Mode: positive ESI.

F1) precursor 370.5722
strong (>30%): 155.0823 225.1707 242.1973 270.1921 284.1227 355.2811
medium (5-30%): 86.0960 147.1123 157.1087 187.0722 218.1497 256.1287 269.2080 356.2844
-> Small ions: 147.1123 C6H15N2O2+, 86.0960 C5H12N+. Possible markers: 86.0960 (leucine or isoleucine immonium). Formula: undetermined. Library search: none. Observed at 219 s.

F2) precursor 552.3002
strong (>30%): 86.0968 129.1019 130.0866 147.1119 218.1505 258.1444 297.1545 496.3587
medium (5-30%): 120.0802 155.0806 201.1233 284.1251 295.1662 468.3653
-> Tentative composition C26H42N5O8+. (p = 0.56). Observed at 219 s.
Peak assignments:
  m/z 295.1662 C18H21N3O+•
  m/z 284.1251 C14H20O6+•
  m/z 258.1444 C11H20N3O4+
  m/z 201.1233 C9H17N2O3+
  m/z 155.0806 C7H11N2O2+
  m/z 147.1119 C6H15N2O2+
  m/z 130.0866 C6H12NO2+
  m/z 129.1019 C6H13N2O+
  m/z 120.0802 C8H10N+
  m/z 86.0968 C5H12N+

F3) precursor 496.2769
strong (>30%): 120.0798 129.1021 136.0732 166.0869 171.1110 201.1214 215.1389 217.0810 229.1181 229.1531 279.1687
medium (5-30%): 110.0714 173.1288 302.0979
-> Small ions: 129.1021 C6H13N2O+, 110.0714 C5H8N3+. Possible markers: 110.0714 (histidine immonium). Formula: undetermined. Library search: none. Observed at 219 s.

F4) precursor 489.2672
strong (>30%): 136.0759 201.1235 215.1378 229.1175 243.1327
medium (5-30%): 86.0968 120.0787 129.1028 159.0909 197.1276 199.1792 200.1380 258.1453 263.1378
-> Small ions: 159.0909 C10H11N2+, 136.0759 C8H10NO+. Possible markers: 159.0909 (tryptophan immonium), 136.0759 (tyrosine immonium). Formula: undetermined. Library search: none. Observed at 220 s.

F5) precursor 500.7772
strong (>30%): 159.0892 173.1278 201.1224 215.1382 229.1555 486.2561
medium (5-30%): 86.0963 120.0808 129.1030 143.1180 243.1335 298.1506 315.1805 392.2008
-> Small ions: 173.1278 C8H17N2O2+, 143.1180 C7H15N2O+, 120.0808 C8H10N+, 86.0963 C5H12N+. Possible markers: 120.0808 (phenylalanine immonium), 86.0963 (leucine or isoleucine immonium). Formula: undetermined. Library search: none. Observed at 220 s.

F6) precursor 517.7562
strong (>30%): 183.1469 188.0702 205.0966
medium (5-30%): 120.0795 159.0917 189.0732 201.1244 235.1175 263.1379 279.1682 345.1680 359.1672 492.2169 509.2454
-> Small ions: 159.0917 C10H11N2+. Possible markers: 159.0917 (tryptophan immonium). Formula: undetermined. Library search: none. Observed at 221 s.

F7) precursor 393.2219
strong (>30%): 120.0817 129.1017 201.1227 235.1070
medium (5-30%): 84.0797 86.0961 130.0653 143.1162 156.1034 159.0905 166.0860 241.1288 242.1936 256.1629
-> Small ions: 166.0860 C9H12NO2+, 130.0653 C9H8N+, 129.1017 C6H13N2O+, 86.0961 C5H12N+. Possible markers: 130.0653 (indole methylene). Formula: undetermined. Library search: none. Observed at 221 s.

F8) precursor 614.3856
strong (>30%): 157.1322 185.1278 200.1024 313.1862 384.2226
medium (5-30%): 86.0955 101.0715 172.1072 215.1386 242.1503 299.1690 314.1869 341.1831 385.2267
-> [M+H]+ of C28H51N7O8; a weak lead is CCC(C)C(NC(=O)C(NC(=O)C(C)NC(=O)C(C)N)C(C)C)C(=O)NC(CCC(N)=O)C(=O)NC(CC(C)C)C(=O)O or something close to it. (p = 0.51). Observed at 222 s.
Peak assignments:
  m/z 384.2226 C17H30N5O5+
  m/z 341.1831 C17H27NO6+•
  m/z 313.1862 C14H25N4O4+
  m/z 299.1690 C12H27O8+
  m/z 215.1386 C10H19N2O3+
  m/z 200.1024 C8H14N3O3+
  m/z 185.1278 C9H17N2O2+
  m/z 172.1072 C7H14N3O2+
  m/z 101.0715 C4H9N2O+
  m/z 86.0955 C5H12N+

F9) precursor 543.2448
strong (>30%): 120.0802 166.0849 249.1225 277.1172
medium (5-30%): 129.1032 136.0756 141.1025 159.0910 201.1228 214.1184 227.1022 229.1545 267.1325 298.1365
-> Likely formula C27H34N4O8 ([M+H]+, ion C27H35N4O8+). (p = 0.82). Observed at 222 s.
Structure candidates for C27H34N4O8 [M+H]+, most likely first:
  CC(O)C(NC(=O)C(CCC(=O)O)NC(=O)C(N)Cc1ccccc1)C(=O)NC(Cc1ccccc1)C(=O)O (in silico) 0.13
  something else 0.87
Peak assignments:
  m/z 277.1172 C14H17N2O4+
  m/z 267.1325 C13H19N2O4+
  m/z 249.1225 C13H17N2O3+
  m/z 229.1545 C11H21N2O3+
  m/z 227.1022 C10H15N2O4+
  m/z 214.1184 C9H16N3O3+
  m/z 201.1228 C9H17N2O3+
  m/z 166.0849 C7H10N4O+•
  m/z 159.0910 C10H11N2+
  m/z 141.1025 C7H13N2O+
  m/z 136.0756 C8H10NO+
  m/z 120.0802 C8H10N+

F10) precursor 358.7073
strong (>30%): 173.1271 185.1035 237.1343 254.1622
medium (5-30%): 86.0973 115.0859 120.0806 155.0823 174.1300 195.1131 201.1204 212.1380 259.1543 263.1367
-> Small ions: 120.0806 C8H10N+, 115.0859 C5H11N2O+. Possible markers: 120.0806 (phenylalanine immonium). Formula: undetermined. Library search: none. Observed at 222 s.

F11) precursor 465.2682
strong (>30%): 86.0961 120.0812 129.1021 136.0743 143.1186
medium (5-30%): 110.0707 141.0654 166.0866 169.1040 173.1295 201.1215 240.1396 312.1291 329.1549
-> Small ions: 141.0654 C6H9N2O2+, 129.1021 C6H13N2O+, 110.0707 C5H8N3+, 86.0961 C5H12N+. Possible markers: 110.0707 (histidine immonium), 86.0961 (leucine or isoleucine immonium). Formula: undetermined. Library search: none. Observed at 222 s.

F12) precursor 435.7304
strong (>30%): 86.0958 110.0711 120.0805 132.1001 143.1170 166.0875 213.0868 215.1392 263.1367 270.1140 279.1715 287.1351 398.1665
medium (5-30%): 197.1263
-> Small ions: 120.0805 C8H10N+, 110.0711 C5H8N3+, 86.0958 C5H12N+. Possible markers: 120.0805 (phenylalanine immonium), 110.0711 (histidine immonium), 86.0958 (leucine or isoleucine immonium). Formula: undetermined. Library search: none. Observed at 222 s.

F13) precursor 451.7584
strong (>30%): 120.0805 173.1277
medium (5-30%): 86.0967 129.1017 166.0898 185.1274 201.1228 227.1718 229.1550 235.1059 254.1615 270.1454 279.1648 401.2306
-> Small ions: 173.1277 C8H17N2O2+, 129.1017 C6H13N2O+, 120.0805 C8H10N+, 86.0967 C5H12N+. Possible markers: 120.0805 (phenylalanine immonium), 86.0967 (leucine or isoleucine immonium). Formula: undetermined. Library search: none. Observed at 222 s.

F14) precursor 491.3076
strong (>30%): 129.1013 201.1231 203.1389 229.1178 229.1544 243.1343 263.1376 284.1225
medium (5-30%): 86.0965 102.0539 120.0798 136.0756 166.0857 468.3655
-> Small ions: 136.0756 C8H10NO+, 86.0965 C5H12N+. Possible markers: 136.0756 (tyrosine immonium), 86.0965 (leucine or isoleucine immonium). Formula: undetermined. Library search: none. Observed at 223 s.

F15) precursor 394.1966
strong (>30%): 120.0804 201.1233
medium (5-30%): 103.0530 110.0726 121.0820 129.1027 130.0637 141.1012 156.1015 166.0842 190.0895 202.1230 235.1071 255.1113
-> [M+H]+ of C19H27N3O6; a weak lead is Leu-Phe-Asp, CC(C)CC(N)C(=O)NC(Cc1ccccc1)C(=O)NC(CC(=O)O)C(=O)O or something close to it. (p = 0.52). Observed at 224 s.
Peak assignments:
  m/z 235.1071 C12H15N2O3+
  m/z 202.1230 C13H16NO+
  m/z 201.1233 C9H17N2O3+
  m/z 156.1015 C8H14NO2+
  m/z 141.1012 C7H13N2O+
  m/z 129.1027 C6H13N2O+
  m/z 120.0804 C8H10N+
  m/z 103.0530 C8H7+

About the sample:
Sample origin: Homo sapiens
Instrument: maXis
Method: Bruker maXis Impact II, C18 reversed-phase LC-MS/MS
Material: sputum
Extract: ethyl acetate and methanol
Clinical group: cystic fibrosis
Project: Longitudinal CF Sputum Samples
Tags: Cystic Fibrosis
